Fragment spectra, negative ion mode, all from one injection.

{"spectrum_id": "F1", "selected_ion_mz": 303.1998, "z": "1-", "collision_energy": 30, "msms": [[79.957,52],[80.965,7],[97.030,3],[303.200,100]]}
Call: Ranked ion formulas (unconfirmed): C16H31O3S- (score 0.70, explains 83%). If right, neutral C16H32O3S, [M-H]-. If C16H31O3S-: fragments: 97.030 C5H5O2-, 80.965 HO3S-. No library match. It comes off at 8.8 min.

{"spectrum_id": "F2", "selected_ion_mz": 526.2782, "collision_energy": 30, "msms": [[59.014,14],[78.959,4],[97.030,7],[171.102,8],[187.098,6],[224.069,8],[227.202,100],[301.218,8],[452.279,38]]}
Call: Probably PC 14:0, C22H44NO8P, as [M+HCOO]-. The spectrum may be mixed. It comes off at 8.8 min.
Peak assignments: 59.014 C2H3O2-; 78.959 O3P-; 97.030 C5H5O2-; 171.102 C9H15O3-; 187.098 C9H15O4-; 224.069 C7H15NO5P-; 227.202 C14H27O2-; 301.218 C20H29O2-; 452.279 C21H43NO7P- loss of C2H2O3

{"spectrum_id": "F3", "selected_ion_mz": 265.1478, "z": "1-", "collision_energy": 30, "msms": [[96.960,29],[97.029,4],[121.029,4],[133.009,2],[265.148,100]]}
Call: [M-H]- of C12H26O4S; probably Dodecyl sulfate, CCCCCCCCCCCCOS(=O)(=O)O or a near isomer. It comes off at 8.8 min.
Peak assignments: 96.960 HO4S-; 97.029 C5H5O2-; 265.148 C12H25O4S- precursor
Chance of each structure for C12H26O4S [M-H]-: Dodecyl sulfate, CCCCCCCCCCCCOS(=O)(=O)O (0.74); something else (0.26)

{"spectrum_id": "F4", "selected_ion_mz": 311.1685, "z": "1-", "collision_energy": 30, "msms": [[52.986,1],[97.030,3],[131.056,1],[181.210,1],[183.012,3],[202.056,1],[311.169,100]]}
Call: Tentative composition C17H27O3S-. It comes off at 8.8 min.
Peak assignments: 97.030 C5H5O2-; 183.012 C8H7O3S-; 311.169 C17H27O3S- precursor
Chance of each structure for C17H28O3S [M-H]-: C11-LAS, CCCCCCC(CCCC)c1ccc(S(=O)(=O)O)cc1 (0.16); 4-undecylbenzenesulfonic acid, CCCCCCCCCCCc1ccc(S(=O)(=O)O)cc1 (0.07); 4-undecan-3-ylbenzenesulfonic acid, CCCCCCCCC(CC)c1ccc(S(=O)(=O)O)cc1 (0.04); something else (0.73)

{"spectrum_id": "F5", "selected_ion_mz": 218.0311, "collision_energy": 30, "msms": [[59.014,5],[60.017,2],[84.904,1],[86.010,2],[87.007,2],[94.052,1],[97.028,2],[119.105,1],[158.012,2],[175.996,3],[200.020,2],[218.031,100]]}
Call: Mass differences fit H2O to 200.020. Fragments with one fitting formula: 59.014 C2H3O2-. Formula: undetermined. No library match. It comes off at 8.9 min.

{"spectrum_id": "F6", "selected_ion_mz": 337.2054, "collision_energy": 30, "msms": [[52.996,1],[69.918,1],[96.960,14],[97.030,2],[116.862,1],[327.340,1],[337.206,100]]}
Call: [M-H]- of C16H34O5S; probably 2-tetradecoxyethyl hydrogen sulfate, CCCCCCCCCCCCCCOCCOS(=O)(=O)O or a near isomer. Likely class: Organic sulfuric acids and derivatives. A better scan would help confirm this. It comes off at 8.9 min.
Peak assignments: 96.960 HO4S-; 97.030 C5H5O2-; 337.206 C16H33O5S- precursor
Chance of each structure for C16H34O5S [M-H]-: 2-tetradecoxyethyl hydrogen sulfate, CCCCCCCCCCCCCCOCCOS(=O)(=O)O (0.75); something else (0.25)

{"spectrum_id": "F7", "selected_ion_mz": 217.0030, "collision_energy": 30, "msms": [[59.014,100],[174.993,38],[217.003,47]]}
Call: Mass differences fit C2H2O to 174.993. Fragments with one fitting formula: 59.014 C2H3O2-. Ranked ion formulas (unconfirmed): C6H6N2O5P- (score 0.11, explains 67%). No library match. It comes off at 8.9 min.

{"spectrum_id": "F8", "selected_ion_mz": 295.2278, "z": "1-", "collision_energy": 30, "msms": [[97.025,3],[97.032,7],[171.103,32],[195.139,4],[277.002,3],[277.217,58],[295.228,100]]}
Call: Tentatively the lipid FA 18:2;O (C18H32O3, [M-H]-). It comes off at 8.9 min.
Peak assignments: 171.103 C9H15O3-; 195.139 C12H19O2-; 277.217 C18H29O2- loss of H2O; 295.228 C18H31O3- precursor

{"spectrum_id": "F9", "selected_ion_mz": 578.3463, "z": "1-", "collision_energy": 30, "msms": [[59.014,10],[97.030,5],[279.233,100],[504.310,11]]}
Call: Probably LPC 18:2, C26H50NO7P, as [M+CH3COO]-. It comes off at 8.9 min.
Peak assignments: 59.014 C2H3O2-; 97.030 C5H5O2-; 279.233 C18H31O2-; 504.310 C25H47NO7P- loss of C3H6O2

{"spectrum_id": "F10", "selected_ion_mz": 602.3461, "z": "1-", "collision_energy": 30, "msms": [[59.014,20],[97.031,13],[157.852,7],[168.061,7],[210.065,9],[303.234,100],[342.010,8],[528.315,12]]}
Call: Probably LPC 20:4, C28H50NO7P, as [M+CH3COO]-. It comes off at 8.9 min.
Peak assignments: 59.014 C2H3O2-; 97.031 C5H5O2-; 303.234 C20H31O2-

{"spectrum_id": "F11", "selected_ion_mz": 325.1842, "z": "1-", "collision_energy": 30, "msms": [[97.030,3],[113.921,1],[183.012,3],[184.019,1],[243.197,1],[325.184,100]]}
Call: Tentative composition C18H29O3S-. It comes off at 8.9 min.
Peak assignments: 97.030 C5H5O2-; 183.012 C8H7O3S-; 184.019 C8H8O3S-•; 243.197 C14H27O3- loss of C4H2S; 325.184 C18H29O3S- precursor
Chance of each structure for C18H30O3S [M-H]-: Dodecylbenzenesulfonic acid, CCCCCCCCCCCCc1ccc(S(=O)(=O)O)cc1 (0.44); something else (0.56)

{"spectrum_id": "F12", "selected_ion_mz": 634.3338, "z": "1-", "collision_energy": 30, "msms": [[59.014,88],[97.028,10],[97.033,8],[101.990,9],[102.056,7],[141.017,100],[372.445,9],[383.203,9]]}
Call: Fragments with one fitting formula: 102.056 C4H8NO2-, 59.014 C2H3O2-. Formula: undetermined. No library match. It comes off at 9.0 min.

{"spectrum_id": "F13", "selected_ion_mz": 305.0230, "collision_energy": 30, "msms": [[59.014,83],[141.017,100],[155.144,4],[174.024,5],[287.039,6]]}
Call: Probably not a sample metabolite as such: salt cluster ion, C8H12O8Na3-. It comes off at 9.0 min.

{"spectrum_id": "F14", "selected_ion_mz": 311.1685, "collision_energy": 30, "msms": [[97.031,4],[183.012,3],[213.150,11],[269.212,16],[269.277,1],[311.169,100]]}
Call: Ion formula C17H27O3S-; adduct and structure open. A better scan would help confirm this. It comes off at 9.0 min.

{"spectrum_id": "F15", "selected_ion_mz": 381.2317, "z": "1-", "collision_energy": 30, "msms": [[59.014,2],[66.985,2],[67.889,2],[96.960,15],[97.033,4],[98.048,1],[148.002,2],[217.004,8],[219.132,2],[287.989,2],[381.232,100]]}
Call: Tentative composition C18H37O6S-. A better scan would help confirm this. It comes off at 9.0 min.

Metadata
Organism: Mus musculus
MS platform: Thermo Q Exactive Plus Orbitrap
Preparation in this study: Cell pellets extracted with methyl-tert-butyl ether in HCl/methanol with SPLASH lipid standards; organic phase dried. Reversed-phase C18 LC (Vanquish Horizon), Q Exactive Plus, positive and negative modes, ddMS2.
Method: negative ionization, reversed phase lipidomics
Time: 48 hours after transfection
Strain: N2A Piezo1 knockout cell line
Material: Neuro2A cells
Sample: chromatography: Reversed phase; Agilent InfinityLab Poroshell 120 EC-C18 (100 x 3mm,2.7um)
Title: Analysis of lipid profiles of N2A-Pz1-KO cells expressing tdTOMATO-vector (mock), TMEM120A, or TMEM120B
